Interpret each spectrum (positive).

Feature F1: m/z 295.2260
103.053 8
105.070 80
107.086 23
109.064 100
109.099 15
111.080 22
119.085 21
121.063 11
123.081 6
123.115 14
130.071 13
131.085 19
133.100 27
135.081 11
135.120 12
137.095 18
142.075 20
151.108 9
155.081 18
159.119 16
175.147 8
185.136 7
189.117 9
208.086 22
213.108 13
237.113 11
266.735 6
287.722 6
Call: Tentative composition C18H31O3+. Estimated probability 0.83. tR 17.6 min.
Annotated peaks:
- 175.147: C13H19+
- 137.095: C9H13O+
- 135.081: C9H11O+
- 133.100: C10H13+
- 131.085: C10H11+
- 123.115: C9H15+
- 123.081: C8H11O+
- 119.085: C9H11+
- 111.080: C7H11O+
- 109.064: C7H9O+
- 107.086: C8H11+
- 105.070: C8H9+
- 103.053: C8H7+

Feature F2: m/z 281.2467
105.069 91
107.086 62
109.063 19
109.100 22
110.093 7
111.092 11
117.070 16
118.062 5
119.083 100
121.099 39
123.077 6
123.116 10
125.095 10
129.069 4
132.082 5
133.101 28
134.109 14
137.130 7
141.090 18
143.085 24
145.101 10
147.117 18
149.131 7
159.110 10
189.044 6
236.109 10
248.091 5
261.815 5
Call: Likely formula C18H32O2 ([M+H]+, ion C18H33O2+). Estimated probability 0.71. tR 17.0 min.
Annotated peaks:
- 149.131: C11H17+
- 147.117: C11H15+
- 145.101: C11H13+
- 141.090: C8H13O2+
- 133.101: C10H13+
- 125.095: C8H13O+
- 123.116: C9H15+
- 121.099: C9H13+
- 117.070: C9H9+
- 109.100: C8H13+
- 107.086: C8H11+
- 105.069: C8H9+

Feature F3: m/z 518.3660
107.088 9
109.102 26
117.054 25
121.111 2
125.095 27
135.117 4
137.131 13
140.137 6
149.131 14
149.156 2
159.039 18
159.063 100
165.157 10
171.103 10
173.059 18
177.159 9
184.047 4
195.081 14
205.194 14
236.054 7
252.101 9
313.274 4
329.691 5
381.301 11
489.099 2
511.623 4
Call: Tentatively 2,3-diacetyloxypropyl 10-acetyloxyoctadecanoate, CCCCCCCCC(CCCCCCCCC(=O)OCC(COC(C)=O)OC(C)=O)OC(C)=O or a related isomer (C27H48O8, [M+NH4]+). A better scan would help confirm this. Estimated probability 0.51. tR 21.7 min.
Annotated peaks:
- 205.194: C15H25+
- 195.081: C14H11O+
- 173.059: C11H9O2+
- 159.063: C7H11O4+
- 149.131: C11H17+
- 137.131: C10H17+
- 135.117: C10H15+
- 125.095: C8H13O+
- 117.054: C5H9O3+
Possible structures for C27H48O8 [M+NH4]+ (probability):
- 2,3-diacetyloxypropyl 12-acetyloxyoctadecanoate, CCCCCCC(CCCCCCCCCCC(=O)OCC(COC(C)=O)OC(C)=O)OC(C)=O: 19%
- CCCCCCCC(CCCCCCCCCC(=O)OCC(COC(C)=O)OC(C)=O)OC(C)=O: 6%
- 2,3-diacetyloxypropyl 10-acetyloxyoctadecanoate, CCCCCCCCC(CCCCCCCCC(=O)OCC(COC(C)=O)OC(C)=O)OC(C)=O: 6%
- 2,3-diacetyloxypropyl 9-acetyloxyoctadecanoate, CCCCCCCCCC(CCCCCCCC(=O)OCC(COC(C)=O)OC(C)=O)OC(C)=O: 6%
- 1,3-diacetyloxypropan-2-yl 12-acetyloxyoctadecanoate, CCCCCCC(CCCCCCCCCCC(=O)OC(COC(C)=O)COC(C)=O)OC(C)=O: 4%
- not listed: 59%

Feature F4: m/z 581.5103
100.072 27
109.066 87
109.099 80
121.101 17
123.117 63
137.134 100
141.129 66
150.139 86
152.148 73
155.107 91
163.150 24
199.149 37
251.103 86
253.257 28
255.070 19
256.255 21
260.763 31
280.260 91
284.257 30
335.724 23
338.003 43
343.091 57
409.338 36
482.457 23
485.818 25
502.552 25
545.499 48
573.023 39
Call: Fragments with one fitting formula: 155.107 C9H15O2+, 123.117 C9H15+, 121.101 C9H13+. No formula scored well. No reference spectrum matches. tR 22.6 min.

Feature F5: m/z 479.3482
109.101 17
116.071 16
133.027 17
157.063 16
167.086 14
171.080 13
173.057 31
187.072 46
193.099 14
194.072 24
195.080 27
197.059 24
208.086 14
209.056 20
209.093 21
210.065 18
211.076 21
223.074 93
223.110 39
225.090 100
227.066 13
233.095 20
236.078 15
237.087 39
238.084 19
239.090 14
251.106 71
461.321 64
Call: Fragments with one fitting formula: 116.071 C5H10NO2+, 109.101 C8H13+. No formula scored well. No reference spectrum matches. tR 21.1 min.

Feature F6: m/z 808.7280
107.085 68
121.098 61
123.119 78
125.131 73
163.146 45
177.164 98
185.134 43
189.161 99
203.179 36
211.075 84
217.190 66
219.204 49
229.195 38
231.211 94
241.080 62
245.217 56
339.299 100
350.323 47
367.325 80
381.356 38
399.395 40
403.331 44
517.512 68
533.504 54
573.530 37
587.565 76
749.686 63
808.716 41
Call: Fragments with one fitting formula: 125.131 C9H17+, 107.085 C8H11+. No formula scored well. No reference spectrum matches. tR 25.0 min.

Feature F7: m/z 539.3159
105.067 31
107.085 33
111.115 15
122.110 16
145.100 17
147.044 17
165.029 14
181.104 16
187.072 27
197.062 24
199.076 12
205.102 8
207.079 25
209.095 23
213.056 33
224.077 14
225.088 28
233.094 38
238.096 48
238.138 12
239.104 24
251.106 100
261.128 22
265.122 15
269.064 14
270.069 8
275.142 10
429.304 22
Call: Fragments with one fitting formula: 111.115 C8H15+. Tentative formulas, best first: C28H47N2O6S+, score 0.18. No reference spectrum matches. tR 24.0 min.

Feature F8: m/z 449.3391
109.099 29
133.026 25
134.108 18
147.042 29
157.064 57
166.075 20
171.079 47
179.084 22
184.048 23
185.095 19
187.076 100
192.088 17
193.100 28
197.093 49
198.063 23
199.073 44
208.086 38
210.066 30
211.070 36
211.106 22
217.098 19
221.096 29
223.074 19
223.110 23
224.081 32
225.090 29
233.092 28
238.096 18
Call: Likely formula C31H44O2 ([M+H]+, ion C31H45O2+). Estimated probability 0.74. tR 23.5 min.
Annotated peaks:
- 225.090: C15H13O2+
- 223.110: C16H15O+
- 223.074: C15H11O2+
- 221.096: C16H13O+
- 193.100: C15H13+
- 187.076: C12H11O2+
- 185.095: C13H13O+
- 179.084: C14H11+
- 171.079: C12H11O+
- 157.064: C11H9O+
- 147.042: C9H7O2+
Possible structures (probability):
- CC(=CCC1=C(C)C(=O)c2ccccc2C1=O)CCC=C(C)CCCC(C)CCCC(C)C as [M+H]+: 27%
- Phytonadione epoxide, (E,2S,3R)-, CC(=CCC12OC1(C)C(=O)c1ccccc1C2=O)CCCC(C)CCCC(C)CCCC(C)C as [M+H-H2O]+: 9%
- not listed: 64%

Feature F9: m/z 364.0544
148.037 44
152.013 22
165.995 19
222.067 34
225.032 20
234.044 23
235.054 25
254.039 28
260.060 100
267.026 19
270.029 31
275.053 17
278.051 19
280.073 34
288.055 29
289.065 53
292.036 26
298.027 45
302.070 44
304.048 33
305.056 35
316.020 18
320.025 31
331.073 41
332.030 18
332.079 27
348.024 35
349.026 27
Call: Likely formula C16H11F2N3O3S ([M+H]+, ion C16H12F2N3O3S+). Estimated probability 0.73. tR 22.7 min.
Annotated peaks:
- 348.024: C15H8F2N3O3S+ loss of CH4
- 332.030: C15H8F2N3O2S+ loss of CH4O
- 305.056: C15H11F2N2OS+ loss of CHNO2
- 302.070: C15H10F2N3O2+ loss of CH2OS
- 275.053: C15H12FO2S+ loss of CFN3O

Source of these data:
Organism listed for the study: Environmental
MS platform: Agilent 6545 LC/Q-TOF
This injection: treatment: Pantoprazole; medium: GAM medium
Title: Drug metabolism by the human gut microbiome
